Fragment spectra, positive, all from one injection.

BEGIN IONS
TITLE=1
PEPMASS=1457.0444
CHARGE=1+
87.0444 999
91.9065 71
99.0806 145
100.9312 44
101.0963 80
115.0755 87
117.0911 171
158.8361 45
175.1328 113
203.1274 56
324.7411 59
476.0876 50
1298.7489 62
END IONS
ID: Low-mass fragments fit 117.0911 C6H13O2+, 115.0755 C6H11O2+, 101.0963 C6H13O+, 99.0806 C6H11O+, 87.0444 C4H7O2+. Elutes at 509 s.

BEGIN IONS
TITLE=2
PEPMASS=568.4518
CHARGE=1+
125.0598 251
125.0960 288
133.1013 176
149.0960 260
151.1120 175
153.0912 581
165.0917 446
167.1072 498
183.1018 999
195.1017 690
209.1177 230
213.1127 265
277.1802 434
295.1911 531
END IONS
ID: Low-mass fragments fit 167.1072 C10H15O2+, 165.0917 C10H13O2+, 151.1120 C10H15O+, 133.1013 C10H13+, 125.0960 C8H13O+, 125.0598 C7H9O2+. Elutes at 515 s.

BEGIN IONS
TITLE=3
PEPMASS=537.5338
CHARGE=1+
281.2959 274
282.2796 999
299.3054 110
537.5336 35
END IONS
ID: [M+H]+ of C34H68N2O2; probably N-[2-(hexadecanoylamino)ethyl]hexadecanamide, CCCCCCCCCCCCCCCC(=O)NCCNC(=O)CCCCCCCCCCCCCCC or a near isomer. Likely class: Fatty Acyls. Estimated probability 0.72. Elutes at 533 s.
Candidates for C34H68N2O2 [M+H]+, with the chance of each: 72% N-[2-(hexadecanoylamino)ethyl]hexadecanamide, CCCCCCCCCCCCCCCC(=O)NCCNC(=O)CCCCCCCCCCCCCCC; 4% 2-hexyl-N-[2-(2-hexyldecanoylamino)ethyl]decanamide, CCCCCCCCC(CCCCCC)C(=O)NCCNC(=O)C(CCCCCC)CCCCCCCC; 24% none of these
Peak assignments: 281.2959 = C18H37N2+; 282.2796 = C18H36NO+; 299.3054 = C18H39N2O+; 537.5336 = precursor

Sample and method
Species named by the depositors: Homo sapiens
MS platform: Q Exactive
Study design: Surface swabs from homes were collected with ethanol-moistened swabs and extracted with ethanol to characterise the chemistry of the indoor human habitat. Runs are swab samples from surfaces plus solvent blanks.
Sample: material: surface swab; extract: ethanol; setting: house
Title: Homechem LCMS data
Keywords: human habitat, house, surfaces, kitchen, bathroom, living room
